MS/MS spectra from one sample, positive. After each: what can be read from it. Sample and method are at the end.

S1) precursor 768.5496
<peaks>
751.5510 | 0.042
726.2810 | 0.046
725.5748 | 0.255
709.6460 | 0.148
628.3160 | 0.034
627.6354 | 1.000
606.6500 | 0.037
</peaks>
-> Tentative composition C43H79NO8P+. A better scan would help confirm this. Some main peaks are unassigned, so the spectrum may be mixed. tR 78.7 min.

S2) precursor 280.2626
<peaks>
280.2627 | 0.937 "C18H34NO+ (precursor)"
263.2365 | 1.000 "C18H31O+"
245.2258 | 0.784 "C18H29+"
221.2258 | 0.063 "C16H29+"
189.1632 | 0.089
184.1692 | 0.061 "C11H22NO+"
179.1791 | 0.101 "C13H23+"
175.1478 | 0.117
165.1634 | 0.123 "C12H21+"
163.1478 | 0.136 "C12H19+"
161.1320 | 0.132
156.1380 | 0.064 "C9H18NO+"
151.1479 | 0.113 "C11H19+"
149.1322 | 0.145 "C11H17+"
147.1165 | 0.130 "C11H15+"
142.1223 | 0.088 "C8H16NO+"
137.1321 | 0.100 "C10H17+"
135.1166 | 0.132 "C10H15+"
133.1009 | 0.126 "C10H13+"
128.1067 | 0.111 "C7H14NO+"
123.1166 | 0.171 "C9H15+"
121.1010 | 0.116 "C9H13+"
119.0853 | 0.063 "C9H11+"
114.0911 | 0.137 "C6H12NO+"
111.1167 | 0.061 "C8H15+"
109.1010 | 0.258 "C8H13+"
97.1010 | 0.115 "C7H13+"
95.0854 | 0.256 "C7H11+"
</peaks>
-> Probably FA 18:2 amide, C18H33NO, as [M+H]+. tR 78.4 min.

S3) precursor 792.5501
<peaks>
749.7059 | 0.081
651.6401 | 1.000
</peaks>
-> Tentative composition C45H79NO8P+. Some main peaks are unassigned, so the spectrum may be mixed. tR 78.7 min.

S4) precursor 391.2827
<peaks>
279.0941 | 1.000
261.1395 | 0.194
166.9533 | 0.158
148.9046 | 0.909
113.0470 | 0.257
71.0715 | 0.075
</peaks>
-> Tentative composition C24H39O4+. A better scan would help confirm this. Some main peaks are unassigned, so the spectrum may be mixed. tR 78.8 min.

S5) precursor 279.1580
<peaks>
262.2230 | 0.199
261.2567 | 0.117
261.2208 | 0.381
261.1750 | 0.110
248.1133 | 0.100
243.2111 | 0.120
221.1167 | 0.104 "C13H17O3+"
177.1269 | 0.157 "C12H17O+"
170.2057 | 0.108
165.1272 | 0.139 "C11H17O+"
156.1212 | 0.095
149.1325 | 0.114 "C11H17+"
149.0229 | 1.000 "C8H5O3+"
137.0976 | 0.112
128.9914 | 0.084
125.0971 | 0.108
123.1161 | 0.217 "C9H15+"
121.1009 | 0.183 "C9H13+"
109.1012 | 0.287 "C8H13+"
107.0858 | 0.128 "C8H11+"
95.0850 | 0.336 "C7H11+"
94.0678 | 0.091
93.0692 | 0.155 "C7H9+"
</peaks>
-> C16H23O4+; most likely C16H22O4 as [M+H]+. No structure assigned. tR 78.6 min.
Candidates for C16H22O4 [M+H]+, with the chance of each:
Dibutyl phthalate, CCCCOC(=O)c1ccccc1C(=O)OCCCC (0.20)
Diisobutyl phthalate, CC(C)COC(=O)c1ccccc1C(=O)OCC(C)C (0.11)
MEHP, CCCCC(CC)COC(=O)c1ccccc1C(=O)O (0.06)
Octyl hydrogen phthalate, CCCCCCCCOC(=O)c1ccccc1C(=O)O (0.04)
none of these (0.59)

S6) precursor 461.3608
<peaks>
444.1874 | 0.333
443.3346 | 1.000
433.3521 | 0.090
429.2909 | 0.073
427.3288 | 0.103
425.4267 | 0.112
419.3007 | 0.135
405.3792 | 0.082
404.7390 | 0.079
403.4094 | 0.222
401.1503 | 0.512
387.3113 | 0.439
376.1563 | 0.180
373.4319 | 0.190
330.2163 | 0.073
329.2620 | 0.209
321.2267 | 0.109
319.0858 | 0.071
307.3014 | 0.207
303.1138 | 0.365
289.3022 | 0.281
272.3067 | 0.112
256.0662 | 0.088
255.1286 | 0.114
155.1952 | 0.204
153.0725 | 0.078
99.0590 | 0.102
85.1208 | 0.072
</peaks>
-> Tentative composition C29H49O4+. A better scan would help confirm this. Some main peaks are unassigned, so the spectrum may be mixed. tR 79.0 min.

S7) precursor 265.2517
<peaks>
265.2513 | 1.000 "C18H33O+ (precursor)"
247.2413 | 0.215 "C18H31+"
224.9782 | 0.130
223.9773 | 0.242
222.9761 | 0.313
221.9911 | 0.017
191.1787 | 0.020 "C14H23+"
177.1636 | 0.024 "C13H21+"
165.1634 | 0.025 "C12H21+"
163.1477 | 0.037 "C12H19+"
153.1266 | 0.014 "C10H17O+"
151.1478 | 0.027 "C11H19+"
149.1322 | 0.080 "C11H17+"
139.1107 | 0.019 "C9H15O+"
137.1320 | 0.032 "C10H17+"
135.1166 | 0.100 "C10H15+"
125.1324 | 0.017 "C9H17+"
125.0958 | 0.030 "C8H13O+"
123.1166 | 0.065 "C9H15+"
121.1009 | 0.079 "C9H13+"
111.1167 | 0.071 "C8H15+"
111.0802 | 0.054 "C7H11O+"
109.1009 | 0.103 "C8H13+"
107.0852 | 0.033 "C8H11+"
97.1010 | 0.124 "C7H13+"
97.0647 | 0.032 "C6H9O+"
95.0854 | 0.119 "C7H11+"
93.0697 | 0.017 "C7H9+"
</peaks>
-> Ion formula C18H33O+; adduct and structure open. tR 78.3 min.

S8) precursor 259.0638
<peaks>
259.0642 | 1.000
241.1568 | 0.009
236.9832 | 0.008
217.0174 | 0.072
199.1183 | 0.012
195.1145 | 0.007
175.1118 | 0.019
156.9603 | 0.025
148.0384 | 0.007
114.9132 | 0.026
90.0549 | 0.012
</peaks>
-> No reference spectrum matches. No formula scored well. Losses from the precursor: C3H6 to 217.0174. tR 78.3 min.

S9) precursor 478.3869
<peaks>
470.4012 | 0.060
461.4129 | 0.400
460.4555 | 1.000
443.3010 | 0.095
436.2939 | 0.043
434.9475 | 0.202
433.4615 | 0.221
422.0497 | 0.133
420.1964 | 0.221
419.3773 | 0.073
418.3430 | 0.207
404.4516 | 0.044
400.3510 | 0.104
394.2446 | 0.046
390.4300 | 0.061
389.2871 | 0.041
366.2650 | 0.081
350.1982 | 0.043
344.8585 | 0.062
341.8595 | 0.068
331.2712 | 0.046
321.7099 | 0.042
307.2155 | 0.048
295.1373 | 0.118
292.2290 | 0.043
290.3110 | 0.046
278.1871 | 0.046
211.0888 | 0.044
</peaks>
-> Tentative composition C29H52NO4+. tR 79.1 min.

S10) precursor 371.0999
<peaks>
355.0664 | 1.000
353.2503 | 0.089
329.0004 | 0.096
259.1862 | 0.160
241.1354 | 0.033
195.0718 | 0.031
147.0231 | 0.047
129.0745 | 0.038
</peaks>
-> Likely siloxane background ion. A better scan would help confirm this. tR 78.6 min.

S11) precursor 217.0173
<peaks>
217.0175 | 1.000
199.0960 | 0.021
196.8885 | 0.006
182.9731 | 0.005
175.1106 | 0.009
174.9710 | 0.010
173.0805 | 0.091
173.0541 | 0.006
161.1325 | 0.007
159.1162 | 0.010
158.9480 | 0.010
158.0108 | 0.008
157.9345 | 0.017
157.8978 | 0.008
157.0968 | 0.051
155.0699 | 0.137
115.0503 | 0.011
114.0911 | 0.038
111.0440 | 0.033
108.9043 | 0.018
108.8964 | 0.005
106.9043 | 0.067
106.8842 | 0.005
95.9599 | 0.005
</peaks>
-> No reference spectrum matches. No formula scored well. Fragments with one fitting formula: 111.0440 C6H7O2+. tR 79.0 min.

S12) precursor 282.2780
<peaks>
282.2786 | 1.000 "C18H36NO+ (precursor)"
265.2520 | 0.336 "C18H33O+"
247.2414 | 0.380 "C18H31+"
191.1790 | 0.046
184.1692 | 0.039 "C11H22NO+"
177.1634 | 0.051
170.1536 | 0.045 "C10H20NO+"
163.1478 | 0.087
156.1380 | 0.054 "C9H18NO+"
153.1271 | 0.040 "C10H17O+"
149.1322 | 0.115 "C11H17+"
142.1223 | 0.065 "C8H16NO+"
139.1114 | 0.050 "C9H15O+"
137.1322 | 0.037 "C10H17+"
135.1166 | 0.130 "C10H15+"
128.1067 | 0.101 "C7H14NO+"
125.0958 | 0.060 "C8H13O+"
123.1166 | 0.056 "C9H15+"
121.1009 | 0.089 "C9H13+"
114.0911 | 0.124 "C6H12NO+"
111.1167 | 0.107 "C8H15+"
111.0803 | 0.060 "C7H11O+"
109.1010 | 0.099 "C8H13+"
107.0854 | 0.038 "C8H11+"
100.0756 | 0.072 "C5H10NO+"
97.1011 | 0.163 "C7H13+"
97.0647 | 0.042 "C6H9O+"
95.0854 | 0.111 "C7H11+"
</peaks>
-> Tentatively the lipid FA 18:1 amide (C18H35NO, [M+H]+). tR 78.4 min.

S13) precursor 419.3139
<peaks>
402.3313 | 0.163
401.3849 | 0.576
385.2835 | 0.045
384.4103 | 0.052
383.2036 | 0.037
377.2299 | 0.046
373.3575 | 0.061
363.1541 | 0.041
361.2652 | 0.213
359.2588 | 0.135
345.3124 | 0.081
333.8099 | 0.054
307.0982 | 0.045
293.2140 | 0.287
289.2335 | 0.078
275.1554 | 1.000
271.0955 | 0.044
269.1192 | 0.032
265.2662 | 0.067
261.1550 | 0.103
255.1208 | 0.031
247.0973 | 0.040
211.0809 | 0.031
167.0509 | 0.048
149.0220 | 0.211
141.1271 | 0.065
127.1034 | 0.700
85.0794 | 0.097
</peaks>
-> Ion formula C26H43O4+; adduct and structure open. A better scan would help confirm this. Some main peaks are unassigned, so the spectrum may be mixed. tR 79.0 min.

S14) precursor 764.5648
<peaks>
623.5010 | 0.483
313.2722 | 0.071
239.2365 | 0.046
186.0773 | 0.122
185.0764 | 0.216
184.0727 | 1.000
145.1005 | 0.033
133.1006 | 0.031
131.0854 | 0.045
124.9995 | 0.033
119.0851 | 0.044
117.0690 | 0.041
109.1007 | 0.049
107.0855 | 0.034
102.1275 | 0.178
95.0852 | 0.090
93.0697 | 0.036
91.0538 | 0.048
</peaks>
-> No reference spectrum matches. No formula scored well. Fragments with one fitting formula: 102.1275 C6H16N+, 95.0852 C7H11+. tR 79.1 min.

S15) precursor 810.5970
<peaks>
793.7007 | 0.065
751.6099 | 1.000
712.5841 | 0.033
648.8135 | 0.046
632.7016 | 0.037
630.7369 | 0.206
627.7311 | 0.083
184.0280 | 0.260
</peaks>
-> Tentative composition C46H85NO8P+. A better scan would help confirm this. tR 79.0 min.

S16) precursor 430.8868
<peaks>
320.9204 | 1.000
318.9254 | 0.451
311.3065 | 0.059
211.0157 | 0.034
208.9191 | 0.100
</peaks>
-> Likely inorganic or metal-containing ion. A better scan would help confirm this. tR 78.9 min.

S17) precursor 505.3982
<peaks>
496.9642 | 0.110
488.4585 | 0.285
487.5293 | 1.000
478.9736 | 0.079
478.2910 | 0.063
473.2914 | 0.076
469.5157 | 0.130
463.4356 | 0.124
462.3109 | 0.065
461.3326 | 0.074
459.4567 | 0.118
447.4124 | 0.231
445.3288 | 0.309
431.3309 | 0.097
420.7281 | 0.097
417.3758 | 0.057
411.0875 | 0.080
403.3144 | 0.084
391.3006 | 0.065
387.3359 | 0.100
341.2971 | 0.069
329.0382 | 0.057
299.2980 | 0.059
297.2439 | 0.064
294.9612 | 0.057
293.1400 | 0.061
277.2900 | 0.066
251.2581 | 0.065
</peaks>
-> Tentative composition C30H53N2O4+. A better scan would help confirm this. tR 79.0 min.

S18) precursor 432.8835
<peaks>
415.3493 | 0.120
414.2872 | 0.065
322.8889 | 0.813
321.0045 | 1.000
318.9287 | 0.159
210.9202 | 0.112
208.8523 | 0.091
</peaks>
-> Likely inorganic or metal-containing ion. A better scan would help confirm this. tR 78.8 min.

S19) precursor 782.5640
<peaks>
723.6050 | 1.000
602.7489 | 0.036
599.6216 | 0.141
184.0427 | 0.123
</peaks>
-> Ion formula C42H82NNaO8P+; adduct and structure open. A better scan would help confirm this. tR 78.9 min.

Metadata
Sample origin: Mus musculus
MS platform: LTQ Orbitrap Velos
Study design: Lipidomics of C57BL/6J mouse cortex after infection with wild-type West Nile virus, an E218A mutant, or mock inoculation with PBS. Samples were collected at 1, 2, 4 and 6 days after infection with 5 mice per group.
Time: 6 days
Material: brain cortex
Method: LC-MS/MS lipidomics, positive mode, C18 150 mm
Extract: MPLEx chloroform/methanol, lipid phase
Strain: C57BL/6J
Treatment: mock (PBS)
Project: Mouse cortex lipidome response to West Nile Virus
Keywords: omics, lipidomics, WNV
Accession: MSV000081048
